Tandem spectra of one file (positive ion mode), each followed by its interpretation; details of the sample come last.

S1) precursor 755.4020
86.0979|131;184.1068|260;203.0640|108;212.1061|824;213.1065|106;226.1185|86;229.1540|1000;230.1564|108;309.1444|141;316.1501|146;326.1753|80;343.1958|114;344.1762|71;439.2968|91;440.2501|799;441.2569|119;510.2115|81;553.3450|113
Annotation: C33H55N8O12+; most likely C33H54N8O12 as [M+H]+. No structure assigned. Estimated probability 0.85. Eluted at 2.5 min.
Annotated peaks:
86.0979 = C5H12N+
184.1068 = C8H14N3O2+
212.1061 = C14H14NO+
226.1185 = C10H16N3O3+

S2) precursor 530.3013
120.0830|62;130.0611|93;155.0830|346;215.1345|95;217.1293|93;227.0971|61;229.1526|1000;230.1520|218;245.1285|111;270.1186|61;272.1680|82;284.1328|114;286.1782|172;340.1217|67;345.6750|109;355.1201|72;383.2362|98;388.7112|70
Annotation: Tentatively CCC(C)C(NC(=O)C1CCCN1C(=O)CNC(=O)C1CCCN1C(=O)C(N)Cc1ccccc1)C(=O)O or a related isomer (C27H39N5O6, [M+H]+). Likely class: Polypeptides. A better scan would help confirm this. Estimated probability 0.52. Eluted at 2.5 min.
Chance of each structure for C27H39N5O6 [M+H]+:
CCC(C)C(NC(=O)C1CCCN1C(=O)CNC(=O)C1CCCN1C(=O)C(N)Cc1ccccc1)C(=O)O: 0.29
CC(C)CC(NC(=O)C1CCCN1C(=O)CNC(=O)C1CCCN1C(=O)C(N)Cc1ccccc1)C(=O)O (in silico): 0.07
CCC(C)C(NC(=O)C1CCCN1C(=O)C(Cc1ccccc1)NC(=O)C1CCCN1C(=O)CN)C(=O)O: 0.03
something else: 0.61
Annotated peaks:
130.0611 = C4H8N3O2+
155.0830 = C7H11N2O2+
217.1293 = C8H17N4O3+
227.0971 = C5H15N4O6+
229.1526 = C11H21N2O3+
245.1285 = C14H17N2O2+
270.1186 = C10H16N5O4+
284.1328 = C11H18N5O4+
355.1201 = C20H19O6+

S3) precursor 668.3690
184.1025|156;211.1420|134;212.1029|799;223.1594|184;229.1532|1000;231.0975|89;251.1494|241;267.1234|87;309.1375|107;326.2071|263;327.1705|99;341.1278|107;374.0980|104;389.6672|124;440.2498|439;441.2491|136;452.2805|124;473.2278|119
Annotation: Best ion formula, uncertain: C29H50N9O9+. A better scan would help confirm this. Estimated probability 0.69. Eluted at 2.5 min.
Annotated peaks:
212.1029 = C9H14N3O3+

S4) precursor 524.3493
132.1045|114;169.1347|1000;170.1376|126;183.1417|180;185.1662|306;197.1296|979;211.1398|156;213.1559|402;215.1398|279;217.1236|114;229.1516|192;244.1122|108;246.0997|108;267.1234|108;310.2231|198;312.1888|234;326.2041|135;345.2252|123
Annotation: C26H46N5O6+; most likely C26H45N5O6 as [M+H]+. No structure assigned. Likely class: Polypeptides. A better scan would help confirm this. Estimated probability 0.85. Eluted at 2.6 min.
Chance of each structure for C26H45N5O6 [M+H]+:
CC(C)CC(NC(=O)C(N)C(C)C)C(=O)N1CCCC1C(=O)NC(C(=O)N1CCCC1C(=O)O)C(C)C: 0.48
CCC(C)C(NC(=O)C(N)C(C)C)C(=O)N1CCCC1C(=O)NC(C(=O)N1CCCC1C(=O)O)C(C)C (in silico): 0.03
something else: 0.49
Annotated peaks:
169.1347 = C9H17N2O+
185.1662 = C10H21N2O+
197.1296 = C10H17N2O2+
211.1398 = C6H19N4O4+
215.1398 = C10H19N2O3+
217.1236 = C14H17O2+
244.1122 = C18H14N+

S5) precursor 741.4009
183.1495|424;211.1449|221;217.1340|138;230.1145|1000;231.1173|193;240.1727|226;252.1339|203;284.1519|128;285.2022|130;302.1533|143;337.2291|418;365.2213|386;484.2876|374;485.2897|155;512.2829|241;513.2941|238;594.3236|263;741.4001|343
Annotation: C36H53N8O9+; most likely C36H52N8O9 as [M+H]+. No structure assigned. A better scan would help confirm this. Estimated probability 0.76. Eluted at 2.6 min.
Chance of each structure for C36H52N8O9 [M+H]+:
CCC(C)C(NC(=O)C1CCCN1C(=O)CNC(=O)C1CCCN1C(=O)C(N)Cc1ccccc1)C(=O)N1CCCC1C(=O)NC(CC(N)=O)C(=O)O: 0.45
something else: 0.55
Annotated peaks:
183.1495 = C10H19N2O+
211.1449 = C11H19N2O2+
217.1340 = C13H17N2O+
252.1339 = C12H18N3O3+
741.4001 = precursor

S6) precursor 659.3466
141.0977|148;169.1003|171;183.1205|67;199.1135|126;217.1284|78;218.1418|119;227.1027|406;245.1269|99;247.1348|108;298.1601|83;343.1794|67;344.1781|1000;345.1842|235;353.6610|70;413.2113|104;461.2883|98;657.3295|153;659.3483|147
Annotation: C32H47N6O9+; most likely C32H46N6O9 as [M+H]+. No structure assigned. A better scan would help confirm this. Estimated probability 0.92. Eluted at 2.6 min.
Chance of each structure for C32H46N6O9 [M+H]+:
CC(N)C(=O)N1CCCC1C(=O)NC(Cc1ccccc1)C(=O)N1CCCC1C(=O)NC(CCC(=O)O)C(=O)NC(C(=O)O)C(C)C (in silico): 0.20
something else: 0.80
Annotated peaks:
169.1003 = C13H13+
217.1284 = C8H17N4O3+
247.1348 = C15H19O3+

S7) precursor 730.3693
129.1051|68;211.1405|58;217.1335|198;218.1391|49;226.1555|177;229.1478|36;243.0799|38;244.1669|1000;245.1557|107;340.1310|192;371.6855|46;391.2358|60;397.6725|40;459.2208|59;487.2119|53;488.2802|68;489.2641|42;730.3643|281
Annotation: C35H52N7O8S+; most likely C35H51N7O8S as [M+H]+. No structure assigned. A better scan would help confirm this. Estimated probability 0.92. Eluted at 2.6 min.
Chance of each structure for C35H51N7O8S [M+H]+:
CSCCC(NC(=O)C1CCC(=O)N1)C(=O)N1CCCC1C(=O)NC(Cc1ccccc1)C(=O)N1CCCC1C(=O)NC(CCCCN)C(=O)O (in silico): 0.20
something else: 0.80
Annotated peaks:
211.1405 = C6H19N4O4+
217.1335 = C13H17N2O+
226.1555 = C11H20N3O2+
730.3643 = precursor

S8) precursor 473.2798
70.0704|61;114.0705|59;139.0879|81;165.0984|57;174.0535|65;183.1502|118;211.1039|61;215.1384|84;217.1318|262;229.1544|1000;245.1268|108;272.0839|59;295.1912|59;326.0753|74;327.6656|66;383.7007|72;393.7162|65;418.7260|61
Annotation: C25H37N4O5+; most likely C25H36N4O5 as [M+H]+. No structure assigned. Likely class: Polypeptides. A better scan would help confirm this. Estimated probability 0.90. Eluted at 2.7 min.
Chance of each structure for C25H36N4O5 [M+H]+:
CCC(C)C(NC(=O)C1CCCN1C(=O)C(Cc1ccccc1)NC(=O)C1CCCN1)C(=O)O (in silico): 0.17
CC(C)CC(NC(=O)C1CCCN1C(=O)C(Cc1ccccc1)NC(=O)C1CCCN1)C(=O)O (in silico): 0.03
something else: 0.80
Annotated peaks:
139.0879 = C7H11N2O+
165.0984 = C4H13N4O3+
183.1502 = C10H19N2O+
211.1039 = C5H15N4O5+
215.1384 = C10H19N2O3+
229.1544 = C11H21N2O3+

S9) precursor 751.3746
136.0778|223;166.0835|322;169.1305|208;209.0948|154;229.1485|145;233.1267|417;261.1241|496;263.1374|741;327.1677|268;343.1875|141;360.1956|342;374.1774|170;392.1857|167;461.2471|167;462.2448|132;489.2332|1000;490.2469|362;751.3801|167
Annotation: Likely CC(C)C(NC(=O)C1CCCN1C(=O)C(N)Cc1ccc(O)cc1)C(=O)NC(CCC(=O)O)C(=O)N1CCCC1C(=O)NC(Cc1ccccc1)C(=O)O or a close isomer (C38H50N6O10, [M+H]+). Estimated probability 0.71. Eluted at 2.7 min.
Chance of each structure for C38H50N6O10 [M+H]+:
CC(C)C(NC(=O)C1CCCN1C(=O)C(N)Cc1ccc(O)cc1)C(=O)NC(CCC(=O)O)C(=O)N1CCCC1C(=O)NC(Cc1ccccc1)C(=O)O: 0.71
something else: 0.29
Annotated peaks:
209.0948 = C15H13O+
261.1241 = C14H17N2O3+

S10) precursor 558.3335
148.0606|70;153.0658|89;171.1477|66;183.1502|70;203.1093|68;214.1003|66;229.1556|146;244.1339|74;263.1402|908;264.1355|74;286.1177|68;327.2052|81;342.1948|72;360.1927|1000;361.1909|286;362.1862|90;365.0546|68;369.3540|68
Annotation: Tentatively CC(C)C(N)C(=O)NC(C(=O)N1CCCC1C(=O)N1CCCC1C(=O)NC(Cc1ccccc1)C(=O)O)C(C)C or a related isomer (C29H43N5O6, [M+H]+). A better scan would help confirm this. Estimated probability 0.64. Eluted at 2.8 min.
Chance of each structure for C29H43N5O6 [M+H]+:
CC(C)C(N)C(=O)NC(C(=O)N1CCCC1C(=O)N1CCCC1C(=O)NC(Cc1ccccc1)C(=O)O)C(C)C: 0.64
something else: 0.36
Annotated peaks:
153.0658 = C7H9N2O2+
183.1502 = C10H19N2O+
229.1556 = C11H21N2O3+
244.1339 = C15H18NO2+
360.1927 = C19H26N3O4+
361.1909 = C18H25N4O4+

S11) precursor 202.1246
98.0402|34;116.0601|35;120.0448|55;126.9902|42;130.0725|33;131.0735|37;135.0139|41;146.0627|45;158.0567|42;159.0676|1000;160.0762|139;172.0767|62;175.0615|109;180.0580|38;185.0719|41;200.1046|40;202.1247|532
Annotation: Tentatively 2-butyl-1H-quinolin-4-one, CCCCc1cc(=O)c2ccccc2[nH]1 (C13H15NO, [M+H]+). Estimated probability 0.63. Eluted at 2.8 min.
Chance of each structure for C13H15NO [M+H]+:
2-butyl-1H-quinolin-4-one, CCCCc1cc(=O)c2ccccc2[nH]1: 0.63
2-(2-methylpropyl)-1H-quinolin-4-one, CC(C)Cc1cc(=O)c2ccccc2[nH]1: 0.06
3-butyl-1H-quinolin-4-one, CCCCc1c[nH]c2ccccc2c1=O: 0.03
something else: 0.28
Annotated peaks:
120.0448 = C7H6NO+ (C6H10 lost)
160.0762 = C10H10NO+ (C3H6 lost)
172.0767 = C11H10NO+ (C2H6 lost)
202.1247 = precursor

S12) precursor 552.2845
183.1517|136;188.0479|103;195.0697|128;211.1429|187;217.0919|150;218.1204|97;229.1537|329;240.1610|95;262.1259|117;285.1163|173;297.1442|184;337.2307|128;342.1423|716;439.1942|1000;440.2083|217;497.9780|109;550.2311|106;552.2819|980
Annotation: C27H39N5NaO6+; most likely C27H39N5O6 as [M+Na]+. No structure assigned. A better scan would help confirm this. Estimated probability 0.76. Eluted at 2.8 min.
Chance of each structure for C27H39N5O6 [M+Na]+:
CC(C)CC(NC(=O)C1CCCN1C(=O)C(Cc1ccccc1)NC(=O)C1CCCN1C(=O)CN)C(=O)O: 0.04
CCC(C)C(NC(=O)C1CCCN1C(=O)C(Cc1ccccc1)NC(=O)C1CCCN1C(=O)CN)C(=O)O: 0.04
CCC(C)C(NC(=O)C1CCCN1C(=O)C(Cc1ccccc1)NC(=O)CNC(=O)C1CCCN1)C(=O)O (in silico): 0.04
something else: 0.88
Annotated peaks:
218.1204 = C5H17N5NaO3+
240.1610 = C13H22NO3+
552.2819 = precursor

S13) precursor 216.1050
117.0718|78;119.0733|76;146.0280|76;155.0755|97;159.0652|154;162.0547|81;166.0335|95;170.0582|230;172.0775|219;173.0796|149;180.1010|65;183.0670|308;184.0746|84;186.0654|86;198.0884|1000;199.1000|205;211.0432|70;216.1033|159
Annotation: Reads as calcium adduct ion (CaC12H18N+). Estimated probability 0.77. Eluted at 2.8 min.

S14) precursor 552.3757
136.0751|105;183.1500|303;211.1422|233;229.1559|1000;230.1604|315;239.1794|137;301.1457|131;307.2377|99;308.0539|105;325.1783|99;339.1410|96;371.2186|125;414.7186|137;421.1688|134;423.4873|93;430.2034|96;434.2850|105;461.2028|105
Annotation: Best ion formula, uncertain: C28H50N5O6+. Estimated probability 0.56. Eluted at 2.9 min.
Chance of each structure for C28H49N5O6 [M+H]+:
CCC(C)C(N)C(=O)N1CCCC1C(=O)NC(C(=O)N1CCCC1C(=O)NC(C(=O)O)C(C)CC)C(C)CC (in silico): 0.13
something else: 0.87
Annotated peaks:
136.0751 = C8H10NO+
183.1500 = C10H19N2O+
239.1794 = C18H23+
307.2377 = C18H31N2O2+
325.1783 = C16H25N2O5+
371.2186 = C18H31N2O6+

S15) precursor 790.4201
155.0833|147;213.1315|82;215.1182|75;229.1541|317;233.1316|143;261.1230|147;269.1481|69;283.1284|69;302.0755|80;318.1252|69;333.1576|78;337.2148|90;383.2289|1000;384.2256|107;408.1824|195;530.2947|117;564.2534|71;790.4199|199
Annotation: Likely CCC(C)C(NC(=O)C1CCCN1C(=O)CNC(=O)C1CCCN1C(=O)C(Cc1ccccc1)NC(=O)C1CCCN1C(=O)C(N)Cc1ccc(O)cc1)C(=O)O or a close isomer (C41H55N7O9, [M+H]+). Estimated probability 0.70. Eluted at 2.9 min.
Chance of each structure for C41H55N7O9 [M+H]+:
CCC(C)C(NC(=O)C1CCCN1C(=O)CNC(=O)C1CCCN1C(=O)C(Cc1ccccc1)NC(=O)C1CCCN1C(=O)C(N)Cc1ccc(O)cc1)C(=O)O: 0.70
something else: 0.30
Annotated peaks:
155.0833 = C7H11N2O2+
215.1182 = C13H15N2O+
229.1541 = C11H21N2O3+
233.1316 = C18H17+
261.1230 = C14H17N2O3+
790.4199 = precursor

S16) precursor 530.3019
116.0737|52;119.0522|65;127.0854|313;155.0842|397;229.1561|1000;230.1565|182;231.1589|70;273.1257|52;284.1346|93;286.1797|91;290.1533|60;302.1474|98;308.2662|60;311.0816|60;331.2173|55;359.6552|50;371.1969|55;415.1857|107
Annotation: Tentatively CCC(C)C(NC(=O)C1CCCN1C(=O)CNC(=O)C1CCCN1C(=O)C(N)Cc1ccccc1)C(=O)O or a related isomer (C27H39N5O6, [M+H]+). Likely class: Polypeptides. A better scan would help confirm this. Estimated probability 0.52. Eluted at 2.9 min.
Chance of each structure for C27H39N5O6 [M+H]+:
CCC(C)C(NC(=O)C1CCCN1C(=O)CNC(=O)C1CCCN1C(=O)C(N)Cc1ccccc1)C(=O)O: 0.29
CC(C)CC(NC(=O)C1CCCN1C(=O)CNC(=O)C1CCCN1C(=O)C(N)Cc1ccccc1)C(=O)O (in silico): 0.07
CCC(C)C(NC(=O)C1CCCN1C(=O)C(Cc1ccccc1)NC(=O)C1CCCN1C(=O)CN)C(=O)O: 0.03
something else: 0.61
Annotated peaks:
155.0842 = C12H11+
284.1346 = C11H18N5O4+
286.1797 = C18H24NO2+
331.2173 = C23H27N2+
415.1857 = C22H27N2O6+

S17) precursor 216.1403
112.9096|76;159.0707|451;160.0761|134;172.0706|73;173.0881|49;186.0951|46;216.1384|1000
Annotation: Best ion formula, uncertain: C14H18NO+. A better scan would help confirm this. Eluted at 3.2 min.

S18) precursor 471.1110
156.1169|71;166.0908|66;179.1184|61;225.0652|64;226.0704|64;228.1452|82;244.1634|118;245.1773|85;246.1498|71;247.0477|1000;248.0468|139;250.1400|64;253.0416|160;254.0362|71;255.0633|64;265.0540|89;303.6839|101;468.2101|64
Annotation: Best ion formula, uncertain: C26H16N4NaO4+. A better scan would help confirm this. Estimated probability 0.84. Eluted at 3.4 min.

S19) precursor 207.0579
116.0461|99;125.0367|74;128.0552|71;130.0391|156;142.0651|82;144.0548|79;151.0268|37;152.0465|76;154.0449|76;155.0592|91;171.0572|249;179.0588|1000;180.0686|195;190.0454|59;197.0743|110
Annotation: Tentatively phenazine-1-carboxylic acid, O=C(O)c1cccc2nc3ccccc3nc12 (C13H8N2O2, [M+H-H2O]+). Likely class: Diazanaphthalenes. Estimated probability 0.63. Eluted at 3.4 min.
Chance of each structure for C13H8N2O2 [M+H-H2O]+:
phenazine-1-carboxylic acid, O=C(O)c1cccc2nc3ccccc3nc12: 0.63
phenazin-1-yl formate, O=COc1cccc2nc3ccccc3nc12: 0.10
something else: 0.27
Annotated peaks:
179.0588 = C12H7N2+ (CO lost)

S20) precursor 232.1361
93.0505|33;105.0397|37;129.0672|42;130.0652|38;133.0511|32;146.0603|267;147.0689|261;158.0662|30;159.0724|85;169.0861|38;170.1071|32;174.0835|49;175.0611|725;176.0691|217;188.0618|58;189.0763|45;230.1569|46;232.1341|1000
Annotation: C14H18NO2+; most likely C14H17NO2 as [M+H]+. No structure assigned. Likely class: Quinolines and derivatives. Estimated probability 0.86. Eluted at 3.5 min.
Chance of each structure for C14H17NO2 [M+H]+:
3-hydroxy-2-pentyl-1H-quinolin-4-one, CCCCCc1nc2ccccc2c(O)c1O (in silico): 0.14
something else: 0.86
Annotated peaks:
130.0652 = C9H8N+
146.0603 = C9H8NO+ (C5H10O lost)
176.0691 = C10H10NO2+ (C4H8 lost)
232.1341 = precursor

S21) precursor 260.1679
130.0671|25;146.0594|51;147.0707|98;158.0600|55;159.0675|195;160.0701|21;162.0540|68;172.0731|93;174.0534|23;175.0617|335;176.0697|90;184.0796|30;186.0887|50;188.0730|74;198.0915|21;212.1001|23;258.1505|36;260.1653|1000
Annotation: Reads as calcium adduct ion (CaC15H26N+). Estimated probability 0.70. Eluted at 3.6 min.

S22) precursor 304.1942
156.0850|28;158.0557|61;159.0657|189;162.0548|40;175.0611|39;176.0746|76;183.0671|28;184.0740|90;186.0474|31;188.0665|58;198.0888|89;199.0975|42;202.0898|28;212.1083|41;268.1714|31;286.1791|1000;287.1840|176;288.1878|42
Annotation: Best ion formula, uncertain: C18H26NO3+. A better scan would help confirm this. Estimated probability 0.90. Eluted at 3.9 min.
Annotated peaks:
286.1791 = C18H24NO2+ (H2O lost)

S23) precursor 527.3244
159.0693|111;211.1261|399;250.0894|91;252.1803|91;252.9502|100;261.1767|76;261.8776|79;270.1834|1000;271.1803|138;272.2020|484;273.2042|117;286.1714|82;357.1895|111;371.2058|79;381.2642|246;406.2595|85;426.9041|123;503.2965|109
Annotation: Best ion formula, uncertain: C26H48NaO9+. A better scan would help confirm this. Eluted at 4.3 min.

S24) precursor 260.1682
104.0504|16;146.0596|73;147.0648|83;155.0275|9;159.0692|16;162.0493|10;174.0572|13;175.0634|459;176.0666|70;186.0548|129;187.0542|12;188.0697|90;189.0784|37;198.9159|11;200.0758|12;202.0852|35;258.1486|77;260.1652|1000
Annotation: C16H22NO2+; most likely C16H21NO2 as [M+H]+. No structure assigned. Estimated probability 0.75. Eluted at 4.3 min.
Chance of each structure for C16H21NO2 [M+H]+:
2-heptyl-3-hydroxy-4(1H)-Quinolone, CCCCCCCc1nc2ccccc2c(O)c1O: 0.24
something else: 0.76
Annotated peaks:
146.0596 = C9H8NO+
188.0697 = C11H10NO2+ (C5H12 lost)
202.0852 = C12H12NO2+ (C4H10 lost)
260.1652 = precursor

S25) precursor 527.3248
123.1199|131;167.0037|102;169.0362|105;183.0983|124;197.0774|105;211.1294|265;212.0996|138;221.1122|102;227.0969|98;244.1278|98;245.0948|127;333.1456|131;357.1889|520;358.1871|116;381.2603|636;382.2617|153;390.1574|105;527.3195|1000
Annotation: Tentatively Rha-C10-C10, CCCCCCCC(CC(=O)O)OC(=O)CC(CCCCCCC)OC1OC(C)C(O)C(O)C1O or a related isomer (C26H48O9, [M+Na]+). Likely class: Fatty Acyls. A better scan would help confirm this. Estimated probability 0.67. Eluted at 4.6 min.
Chance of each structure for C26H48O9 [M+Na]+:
Rha-C10-C10, CCCCCCCC(CC(=O)O)OC(=O)CC(CCCCCCC)OC1OC(C)C(O)C(O)C1O: 0.67
CCCCCCCCC(OC(=O)CC(CCCCCCC)OC1OC(C)C(O)C(O)C1O)C(=O)O: 0.03
something else: 0.30
Annotated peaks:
169.0362 = C4H9O7+
183.0983 = C8H16NaO3+
197.0774 = C8H14NaO4+
211.1294 = C10H20NaO3+
221.1122 = C11H18NaO3+
381.2603 = C20H38NaO5+
527.3195 = precursor

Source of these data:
Organism or sample type: Pseudomonas aeruginosa
Instrument: microTOF LC
Study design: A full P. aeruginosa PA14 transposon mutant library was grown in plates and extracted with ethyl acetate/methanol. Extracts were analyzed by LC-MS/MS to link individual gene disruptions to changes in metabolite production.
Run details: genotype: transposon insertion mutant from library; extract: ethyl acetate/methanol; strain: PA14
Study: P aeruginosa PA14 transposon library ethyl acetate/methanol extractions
